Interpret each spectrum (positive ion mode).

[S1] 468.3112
- ≤ 20 %: 95.0856 [C7H11+] 109.1014 [C8H13+] 121.1012 [C9H13+] 135.1169 [C10H15+] 138.0550 [C7H8NO2+] 152.0706 [C8H10NO2+] 167.0890 178.0864 [C10H12NO2+] 191.1797 192.1019 [C11H14NO2+] 204.1019 [C12H14NO2+] 206.1173 [C12H16NO2+] 218.1176 [C13H16NO2+] 220.0969 [C12H14NO3+] 230.1175 [C14H16NO2+] 270.1490 [C17H20NO2+] 284.1646 [C18H22NO2+] 409.2936
- > 20 %: 164.0705 [C9H10NO2+] 166.0861 [C9H12NO2+] 408.2901 [C27H38NO2+] 468.3106 [C29H42NO4+ (precursor)]
ID: Ion C29H42NO4+, likely [M+H]+ of C29H41NO4; structure open. Estimated probability 0.76. Retention time: 7.8 min.

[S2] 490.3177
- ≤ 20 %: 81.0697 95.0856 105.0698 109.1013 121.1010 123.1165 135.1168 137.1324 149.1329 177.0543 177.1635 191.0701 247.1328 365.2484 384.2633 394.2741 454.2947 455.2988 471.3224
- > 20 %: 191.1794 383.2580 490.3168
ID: Precursor loses 2 H2O to 454.2947. Low-mass fragments fit 149.1329 C11H17+, 137.1324 C10H17+, 135.1168 C10H15+, 123.1165 C9H15+, 121.1010 C9H13+, 109.1013 C8H13+, 105.0698 C8H9+, 95.0856 C7H11+, 81.0697 C6H9+. No formula scored well. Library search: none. Retention time: 7.6 min.

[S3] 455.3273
- ≤ 20 %: 95.0855 [C7H11+] 109.1012 [C8H13+] 135.1167 [C10H15+] 138.0548 [C7H8NO2+] 152.0705 [C8H10NO2+] 164.0704 [C9H10NO2+] 166.0497 [C8H8NO3+] 166.0864 [C9H12NO2+] 178.0860 [C10H12NO2+] 191.1794 192.1016 [C11H14NO2+] 204.1018 [C12H14NO2+] 220.0966 [C12H14NO3+] 232.0967 [C13H14NO3+] 249.1232 [C13H17N2O3+] 382.3102 [C26H40NO+] 394.3106 [C27H40NO+] 408.2897 [C27H38NO2+] 420.2900 [C28H38NO2+] 438.3005 [C28H40NO3+] 439.3033
- > 20 %: 455.3262 [C28H43N2O3+ (precursor)]
ID: Ion C28H43N2O3+, likely [M+H]+ of C28H42N2O3; structure open. Estimated probability 0.82. Retention time: 7.9 min.

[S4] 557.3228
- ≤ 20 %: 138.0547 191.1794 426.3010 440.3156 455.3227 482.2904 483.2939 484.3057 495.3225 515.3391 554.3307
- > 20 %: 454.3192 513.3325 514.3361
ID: Precursor loses CO2 to 513.3325, C2H5NO2 to 482.2904. No formula scored well. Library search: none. Retention time: 7.7 min.

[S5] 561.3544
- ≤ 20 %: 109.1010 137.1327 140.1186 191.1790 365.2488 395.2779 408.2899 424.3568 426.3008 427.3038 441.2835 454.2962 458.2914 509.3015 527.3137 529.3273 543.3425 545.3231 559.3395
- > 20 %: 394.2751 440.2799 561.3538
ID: Precursor loses H2O to 543.3425, CH4O to 529.3273. Low-mass fragments fit 137.1327 C10H17+, 109.1010 C8H13+. No formula scored well. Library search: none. Retention time: 7.5 min.

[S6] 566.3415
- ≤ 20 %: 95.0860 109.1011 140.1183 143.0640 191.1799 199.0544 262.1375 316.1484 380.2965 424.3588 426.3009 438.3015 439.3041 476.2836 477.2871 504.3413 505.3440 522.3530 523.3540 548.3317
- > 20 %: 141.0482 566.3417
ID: Precursor loses H2O to 548.3317, CO2 to 522.3530. Low-mass fragments fit 109.1011 C8H13+, 95.0860 C7H11+. No formula scored well. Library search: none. Retention time: 7.6 min.

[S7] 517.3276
- ≤ 20 %: 95.0856 [C7H11+] 109.1011 [C8H13+] 136.0753 [C8H10NO+] 137.1326 [C10H17+] 172.0751 [C11H10NO+] 182.0809 [C9H12NO3+] 191.1792 218.0807 [C12H12NO3+] 261.2207 [C18H29O+] 286.1437 [C17H20NO3+] 288.1587 [C17H22NO3+] 300.1591 [C18H22NO3+] 368.2947 [C25H38NO+] 378.2793 [C26H36NO+] 397.2926 424.2847 [C27H38NO3+] 425.2881 440.2796 [C27H38NO4+] 443.2985
- > 20 %: 396.2899 [C26H38NO2+] 442.2949 [C27H40NO4+] 517.3268 [C29H45N2O6+ (precursor)]
ID: Best ion formula, uncertain: C29H45N2O6+. This ion alone may not settle the call. Estimated probability 0.89. Retention time: 7.3 min.

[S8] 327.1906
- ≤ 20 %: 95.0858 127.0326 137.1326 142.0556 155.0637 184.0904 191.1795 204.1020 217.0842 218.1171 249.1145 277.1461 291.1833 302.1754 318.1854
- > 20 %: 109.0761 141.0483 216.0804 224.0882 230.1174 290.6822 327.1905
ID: Low-mass fragments fit 137.1326 C10H17+, 109.0761 C6H9N2+, 95.0858 C7H11+. No formula scored well. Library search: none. Retention time: 7.6 min.

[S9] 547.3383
- ≤ 20 %: 95.0857 [C7H11+] 109.1013 123.1168 135.1170 137.1324 191.1794 196.0604 [C9H10NO4+] 206.0810 262.1076 [C14H16NO4+] 365.2479 395.2777 422.2699 [C27H36NO3+] 441.2829 442.2872 454.2955 [C28H40NO4+] 472.3060 [C28H42NO5+] 473.3091 529.3273 [C30H45N2O6+]
- > 20 %: 394.2742 [C26H36NO2+] 440.2796 [C27H38NO4+] 547.3375 [C30H47N2O7+ (precursor)]
ID: Ion C30H47N2O7+, likely [M+H]+ of C30H46N2O7; structure open. Estimated probability 0.84. Retention time: 7.3 min.

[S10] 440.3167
- ≤ 20 %: 95.0857 [C7H11+] 109.1012 [C8H13+] 135.1170 [C10H15+] 150.1274 [C10H16N+] 152.0708 [C8H10NO2+] 166.0863 [C9H12NO2+] 176.1428 [C12H18N+] 178.0863 [C10H12NO2+] 178.1590 [C12H20N+] 180.1019 [C10H14NO2+] 191.1794 192.1018 [C11H14NO2+] 204.1018 [C12H14NO2+] 206.1182 [C12H16NO2+] 232.1696 [C15H22NO+] 234.1128 [C13H16NO3+] 284.1642 [C18H22NO2+] 420.3636 422.3053 [C28H40NO2+]
- > 20 %: 438.3006 438.3729 440.3159 [C28H42NO3+ (precursor)]
ID: Best ion formula, uncertain: C28H42NO3+. Estimated probability 0.63. Retention time: 7.9 min.

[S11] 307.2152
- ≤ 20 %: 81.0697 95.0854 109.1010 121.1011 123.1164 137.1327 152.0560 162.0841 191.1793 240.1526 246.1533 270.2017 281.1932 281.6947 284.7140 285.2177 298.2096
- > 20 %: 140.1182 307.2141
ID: Best ion formula, uncertain: C19H28N2Na+. This ion alone may not settle the call. Retention time: 7.4 min.

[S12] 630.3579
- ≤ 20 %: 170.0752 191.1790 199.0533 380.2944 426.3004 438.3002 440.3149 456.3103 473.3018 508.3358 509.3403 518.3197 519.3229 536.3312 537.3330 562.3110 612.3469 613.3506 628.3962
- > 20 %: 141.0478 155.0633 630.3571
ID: Precursor loses H2O to 612.3469. No formula scored well. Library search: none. Retention time: 7.8 min.

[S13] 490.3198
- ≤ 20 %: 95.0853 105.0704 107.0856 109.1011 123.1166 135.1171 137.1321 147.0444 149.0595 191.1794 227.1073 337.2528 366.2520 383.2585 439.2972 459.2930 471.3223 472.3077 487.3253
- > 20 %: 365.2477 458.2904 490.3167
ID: Precursor loses H2O to 472.3077. Low-mass fragments fit 137.1321 C10H17+, 135.1171 C10H15+, 123.1166 C9H15+, 109.1011 C8H13+, 107.0856 C8H11+, 105.0704 C8H9+, 95.0853 C7H11+. No formula scored well. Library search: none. Retention time: 7.9 min.

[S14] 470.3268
- ≤ 20 %: 95.0854 [C7H11+] 109.1008 [C8H13+] 121.1014 [C9H13+] 135.1163 [C10H15+] 138.0549 [C7H8NO2+] 178.0861 [C10H12NO2+] 180.1017 [C10H14NO2+] 191.1793 192.1016 [C11H14NO2+] 204.1015 [C12H14NO2+] 206.1161 [C12H16NO2+] 218.1169 [C13H16NO2+] 264.1233 [C14H18NO4+] 270.1487 [C17H20NO2+] 284.1652 [C18H22NO2+] 409.2939
- > 20 %: 152.0706 [C8H10NO2+] 164.0703 [C9H10NO2+] 166.0861 [C9H12NO2+] 408.2898 [C27H38NO2+] 468.3111 470.3257 [C29H44NO4+ (precursor)]
ID: Best ion formula, uncertain: C29H44NO4+. Estimated probability 0.61. Retention time: 7.7 min.

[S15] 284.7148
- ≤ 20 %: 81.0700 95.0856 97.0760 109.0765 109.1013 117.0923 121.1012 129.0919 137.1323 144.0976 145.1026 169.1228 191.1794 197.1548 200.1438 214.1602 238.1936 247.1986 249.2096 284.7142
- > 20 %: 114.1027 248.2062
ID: Low-mass fragments fit 81.0700 C6H9+. No formula scored well. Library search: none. Retention time: 7.4 min.

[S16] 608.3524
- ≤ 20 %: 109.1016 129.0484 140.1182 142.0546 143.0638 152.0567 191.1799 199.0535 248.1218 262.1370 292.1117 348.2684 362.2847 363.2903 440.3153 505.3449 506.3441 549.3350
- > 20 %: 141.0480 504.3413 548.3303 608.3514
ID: Precursor loses C2H4O2 to 548.3303. Low-mass fragments fit 109.1016 C8H13+. No formula scored well. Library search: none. Retention time: 7.7 min.

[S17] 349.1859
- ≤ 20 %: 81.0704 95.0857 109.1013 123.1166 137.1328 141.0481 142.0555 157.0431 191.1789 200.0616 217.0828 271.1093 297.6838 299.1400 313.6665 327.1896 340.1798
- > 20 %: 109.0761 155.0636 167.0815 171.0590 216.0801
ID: Low-mass fragments fit 137.1328 C10H17+, 123.1166 C9H15+, 109.1013 C8H13+, 109.0761 C6H9N2+, 95.0857 C7H11+, 81.0704 C6H9+. No formula scored well. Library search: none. Retention time: 7.5 min.

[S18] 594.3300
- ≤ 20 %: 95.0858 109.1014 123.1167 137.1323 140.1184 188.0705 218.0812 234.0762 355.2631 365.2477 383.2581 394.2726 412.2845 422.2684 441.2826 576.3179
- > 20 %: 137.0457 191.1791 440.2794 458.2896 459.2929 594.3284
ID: Low-mass fragments fit 137.1323 C10H17+, 123.1167 C9H15+, 109.1014 C8H13+, 95.0858 C7H11+. No formula scored well. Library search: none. Retention time: 7.9 min.

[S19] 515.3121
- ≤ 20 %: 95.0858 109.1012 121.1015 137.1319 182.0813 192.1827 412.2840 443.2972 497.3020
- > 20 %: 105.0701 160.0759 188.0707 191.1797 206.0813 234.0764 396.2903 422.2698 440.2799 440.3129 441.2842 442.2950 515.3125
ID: Precursor loses H2O to 497.3020, C2H5NO2 to 440.2799. Low-mass fragments fit 137.1319 C10H17+, 121.1015 C9H13+, 109.1012 C8H13+, 105.0701 C8H9+, 95.0858 C7H11+. Candidate ion formulas, none certain: C29H43N2O6+ (score 0.50, explains 93%). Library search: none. Retention time: 7.5 min.

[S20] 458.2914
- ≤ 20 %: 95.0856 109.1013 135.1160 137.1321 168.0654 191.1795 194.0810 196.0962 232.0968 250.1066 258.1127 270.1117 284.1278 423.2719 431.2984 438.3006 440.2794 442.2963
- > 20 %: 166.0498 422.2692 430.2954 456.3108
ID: Best ion formula, uncertain: C27H40NO5+. Retention time: 7.4 min.

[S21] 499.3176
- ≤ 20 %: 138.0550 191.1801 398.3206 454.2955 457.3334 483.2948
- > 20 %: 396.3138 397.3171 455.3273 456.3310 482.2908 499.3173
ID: Precursor loses NH3 to 482.2908, CO2 to 455.3273. Candidate ion formulas, none certain: C29H43N2O5+ (score 0.32, explains 77%); C26H47N2O5S+ (score 0.24, explains 81%). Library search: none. Retention time: 7.8 min.

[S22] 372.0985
- ≤ 20 %: 171.0558 [C10H7N2O+] 199.0506 [C11H7N2O2+] 227.0453 [C12H7N2O3+] 271.0871 [C18H11N2O+] 299.1002 300.0764 327.0952 344.1033 [C20H14N3O3+] 354.0872 [C21H12N3O3+] 355.0905
- > 20 %: 298.0976 [C19H12N3O+] 326.0925 [C20H12N3O2+] 372.0979 [C21H14N3O4+ (precursor)]
ID: Tentatively O=C(O)c1cc2c([nH]c3ccc(O)cc32)c(C(=O)c2c[nH]c3ccccc23)n1 or a related isomer (C21H13N3O4, [M+H]+). Estimated probability 0.52. Retention time: 7.4 min.
Structure candidates for C21H13N3O4 [M+H]+, most likely first: O=C(O)c1cc2c([nH]c3ccc(O)cc32)c(C(=O)c2c[nH]c3ccccc23)n1 (0.36); not listed (0.64)

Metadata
Organism: Hyrtios (sponge)
Sample metadata: method: C18 reversed phase, positive ESI, Bruker ImpactII Qq-TOF; setting: Solomon Islands; material: frozen sponge tissue; extract: dichloromethane-methanol (1:1)
Study: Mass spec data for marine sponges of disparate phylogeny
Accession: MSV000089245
